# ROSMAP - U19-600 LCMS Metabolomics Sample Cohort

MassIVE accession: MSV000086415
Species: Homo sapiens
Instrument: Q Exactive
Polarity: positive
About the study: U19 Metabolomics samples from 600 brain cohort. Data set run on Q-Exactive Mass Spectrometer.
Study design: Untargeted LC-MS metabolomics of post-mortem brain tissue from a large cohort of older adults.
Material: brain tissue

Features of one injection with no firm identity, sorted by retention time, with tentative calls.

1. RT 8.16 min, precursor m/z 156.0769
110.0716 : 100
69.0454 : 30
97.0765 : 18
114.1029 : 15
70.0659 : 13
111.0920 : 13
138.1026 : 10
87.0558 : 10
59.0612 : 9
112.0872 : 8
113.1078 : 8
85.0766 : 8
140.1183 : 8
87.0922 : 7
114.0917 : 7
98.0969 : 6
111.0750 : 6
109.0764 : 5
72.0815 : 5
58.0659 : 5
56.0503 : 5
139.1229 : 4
[M+H]+ of C6H9N3O2; best candidate, uncertain: histidine, NC(Cc1c[nH]cn1)C(=O)O. Estimated probability 0.63.
Possible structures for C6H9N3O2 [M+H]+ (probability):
- histidine, NC(Cc1c[nH]cn1)C(=O)O: 63%
- other: 37%
Annotated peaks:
- m/z 56.0503 C3H6N+ loss of C3H4N2O2
- m/z 58.0659 C3H8N+ loss of C3H2N2O2
- m/z 59.0612 C2H7N2+ loss of C4H3NO2
- m/z 69.0454 C3H5N2+ loss of C3H5NO2
- m/z 70.0659 C4H8N+ loss of C2H2N2O2
- m/z 72.0815 C4H10N+ loss of C2N2O2
- m/z 85.0766 C4H9N2+ loss of C2HNO2
- m/z 87.0558 C3H7N2O+ loss of C3H3NO
- m/z 97.0765 C5H9N2+ loss of CHNO2
- m/z 110.0716 C5H8N3+ loss of CH2O2
- m/z 112.0872 C5H10N3+ loss of CO2

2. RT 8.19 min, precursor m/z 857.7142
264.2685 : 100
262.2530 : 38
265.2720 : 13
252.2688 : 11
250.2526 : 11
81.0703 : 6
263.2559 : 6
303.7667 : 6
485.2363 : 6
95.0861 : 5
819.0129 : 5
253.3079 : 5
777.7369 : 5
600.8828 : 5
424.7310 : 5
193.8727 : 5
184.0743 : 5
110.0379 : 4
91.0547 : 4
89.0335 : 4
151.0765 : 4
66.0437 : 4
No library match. Formula: undetermined. Low-mass fragments fit 95.0861 C7H11+, 81.0703 C6H9+.

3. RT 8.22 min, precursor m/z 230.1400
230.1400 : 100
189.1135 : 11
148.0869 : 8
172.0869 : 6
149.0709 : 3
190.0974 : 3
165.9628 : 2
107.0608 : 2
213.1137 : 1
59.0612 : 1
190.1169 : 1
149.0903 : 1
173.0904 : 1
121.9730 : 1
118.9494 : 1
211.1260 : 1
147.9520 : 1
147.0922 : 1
Tentative composition C12H16N5+. Estimated probability 0.74.
Annotated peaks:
- m/z 59.0612 C2H7N2+ loss of C10H9N3
- m/z 107.0608 C6H7N2+ loss of C6H9N3
- m/z 147.0922 C9H11N2+ loss of C3H5N3
- m/z 148.0869 C8H10N3+ loss of C4H6N2
- m/z 149.0709 C6H7N5+•
- m/z 172.0869 C10H10N3+ loss of C2H6N2
- m/z 189.1135 C10H13N4+ loss of C2H3N
- m/z 213.1137 C12H13N4+ loss of NH3
- m/z 230.1400 precursor

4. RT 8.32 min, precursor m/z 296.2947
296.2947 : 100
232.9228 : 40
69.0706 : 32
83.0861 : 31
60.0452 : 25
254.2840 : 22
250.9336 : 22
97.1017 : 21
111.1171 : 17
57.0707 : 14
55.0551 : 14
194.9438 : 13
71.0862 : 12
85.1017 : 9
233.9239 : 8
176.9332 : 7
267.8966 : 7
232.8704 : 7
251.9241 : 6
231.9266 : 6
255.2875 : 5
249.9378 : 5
Ion formula C19H38NO+; adduct and structure open. Estimated probability 0.98.
Annotated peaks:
- m/z 55.0551 C4H7+
- m/z 57.0707 C4H9+
- m/z 60.0452 C2H6NO+
- m/z 69.0706 C5H9+
- m/z 71.0862 C5H11+
- m/z 83.0861 C6H11+
- m/z 85.1017 C6H13+
- m/z 97.1017 C7H13+ loss of C12H25NO
- m/z 111.1171 C8H15+ loss of C11H23NO
- m/z 254.2840 C17H36N+ loss of C2H2O
- m/z 296.2947 precursor

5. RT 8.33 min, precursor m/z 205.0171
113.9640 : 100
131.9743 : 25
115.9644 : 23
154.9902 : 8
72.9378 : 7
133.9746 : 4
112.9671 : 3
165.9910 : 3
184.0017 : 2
Likely inorganic or metal-containing ion. Estimated probability 0.80.

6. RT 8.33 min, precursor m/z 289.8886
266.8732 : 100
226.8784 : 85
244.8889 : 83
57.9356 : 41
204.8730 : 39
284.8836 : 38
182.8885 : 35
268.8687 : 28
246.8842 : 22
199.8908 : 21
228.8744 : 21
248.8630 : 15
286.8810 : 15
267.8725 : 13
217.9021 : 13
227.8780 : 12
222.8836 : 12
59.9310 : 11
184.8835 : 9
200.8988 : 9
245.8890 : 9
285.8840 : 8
Likely inorganic or metal-containing ion. Estimated probability 0.80.

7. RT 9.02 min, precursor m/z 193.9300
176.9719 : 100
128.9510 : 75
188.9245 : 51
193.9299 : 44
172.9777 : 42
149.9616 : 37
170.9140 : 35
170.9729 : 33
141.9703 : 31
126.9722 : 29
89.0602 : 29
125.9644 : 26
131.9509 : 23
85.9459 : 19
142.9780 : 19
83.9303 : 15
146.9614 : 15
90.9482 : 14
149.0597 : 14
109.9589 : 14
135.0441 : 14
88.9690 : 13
Likely inorganic or metal-containing ion. Estimated probability 0.80.

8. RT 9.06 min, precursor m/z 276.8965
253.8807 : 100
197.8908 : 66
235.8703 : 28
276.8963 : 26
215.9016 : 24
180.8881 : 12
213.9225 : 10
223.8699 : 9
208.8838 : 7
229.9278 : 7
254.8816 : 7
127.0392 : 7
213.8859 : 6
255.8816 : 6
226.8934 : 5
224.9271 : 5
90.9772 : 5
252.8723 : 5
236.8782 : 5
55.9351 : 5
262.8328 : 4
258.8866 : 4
Likely inorganic or metal-containing ion. Estimated probability 0.80.

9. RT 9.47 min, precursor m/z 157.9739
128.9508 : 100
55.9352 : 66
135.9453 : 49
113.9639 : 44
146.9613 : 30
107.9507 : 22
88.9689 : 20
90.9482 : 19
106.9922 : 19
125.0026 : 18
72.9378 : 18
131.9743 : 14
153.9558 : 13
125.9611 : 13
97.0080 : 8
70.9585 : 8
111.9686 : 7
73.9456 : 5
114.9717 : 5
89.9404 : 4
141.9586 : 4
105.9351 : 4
Likely inorganic or metal-containing ion. Estimated probability 0.80.

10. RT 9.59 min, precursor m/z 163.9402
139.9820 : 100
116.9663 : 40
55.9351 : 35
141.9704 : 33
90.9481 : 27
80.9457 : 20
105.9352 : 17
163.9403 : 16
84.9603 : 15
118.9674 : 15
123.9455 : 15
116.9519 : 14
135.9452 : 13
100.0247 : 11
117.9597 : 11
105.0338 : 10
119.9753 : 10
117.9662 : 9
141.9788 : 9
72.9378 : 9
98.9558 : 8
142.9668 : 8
Likely inorganic or metal-containing ion. Estimated probability 0.80.

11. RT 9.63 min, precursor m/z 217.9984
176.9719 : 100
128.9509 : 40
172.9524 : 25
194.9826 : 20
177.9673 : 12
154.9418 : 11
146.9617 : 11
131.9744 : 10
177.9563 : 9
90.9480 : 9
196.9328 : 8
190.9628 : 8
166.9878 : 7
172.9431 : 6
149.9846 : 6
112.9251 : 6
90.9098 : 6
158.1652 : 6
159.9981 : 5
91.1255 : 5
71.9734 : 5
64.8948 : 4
Likely inorganic or metal-containing ion. Estimated probability 0.80.

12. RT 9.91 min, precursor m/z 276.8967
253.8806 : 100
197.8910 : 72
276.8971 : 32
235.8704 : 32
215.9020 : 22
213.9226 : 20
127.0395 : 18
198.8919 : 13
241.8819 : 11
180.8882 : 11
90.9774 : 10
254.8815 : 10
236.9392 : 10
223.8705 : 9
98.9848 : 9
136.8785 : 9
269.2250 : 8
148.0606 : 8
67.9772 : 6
Likely inorganic or metal-containing ion. Estimated probability 0.80.

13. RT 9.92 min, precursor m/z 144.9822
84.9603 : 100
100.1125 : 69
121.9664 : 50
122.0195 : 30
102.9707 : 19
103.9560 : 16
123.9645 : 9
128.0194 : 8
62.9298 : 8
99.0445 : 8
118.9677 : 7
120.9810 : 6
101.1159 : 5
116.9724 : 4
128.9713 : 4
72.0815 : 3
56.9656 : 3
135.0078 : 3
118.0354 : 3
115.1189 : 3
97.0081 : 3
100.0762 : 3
Likely inorganic or metal-containing ion. Estimated probability 0.80.

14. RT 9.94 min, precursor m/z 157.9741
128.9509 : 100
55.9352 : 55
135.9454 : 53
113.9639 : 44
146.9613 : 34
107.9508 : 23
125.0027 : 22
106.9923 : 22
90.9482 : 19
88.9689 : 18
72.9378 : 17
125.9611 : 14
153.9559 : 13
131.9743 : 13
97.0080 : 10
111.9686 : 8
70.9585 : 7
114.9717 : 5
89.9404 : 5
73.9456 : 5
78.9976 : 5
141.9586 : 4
Likely inorganic or metal-containing ion. Estimated probability 0.80.

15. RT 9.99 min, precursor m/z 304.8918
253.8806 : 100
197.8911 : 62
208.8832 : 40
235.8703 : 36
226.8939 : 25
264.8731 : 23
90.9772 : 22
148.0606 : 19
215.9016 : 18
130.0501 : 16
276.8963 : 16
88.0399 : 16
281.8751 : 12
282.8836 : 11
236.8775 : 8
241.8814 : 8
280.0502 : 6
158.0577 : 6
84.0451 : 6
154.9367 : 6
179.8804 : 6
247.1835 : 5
Likely inorganic or metal-containing ion. Estimated probability 0.80.

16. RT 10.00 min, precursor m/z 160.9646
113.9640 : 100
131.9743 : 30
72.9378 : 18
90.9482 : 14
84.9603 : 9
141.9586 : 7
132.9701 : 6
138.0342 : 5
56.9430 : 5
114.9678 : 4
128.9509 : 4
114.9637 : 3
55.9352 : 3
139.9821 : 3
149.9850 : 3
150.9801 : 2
Likely inorganic or metal-containing ion. Estimated probability 0.80.
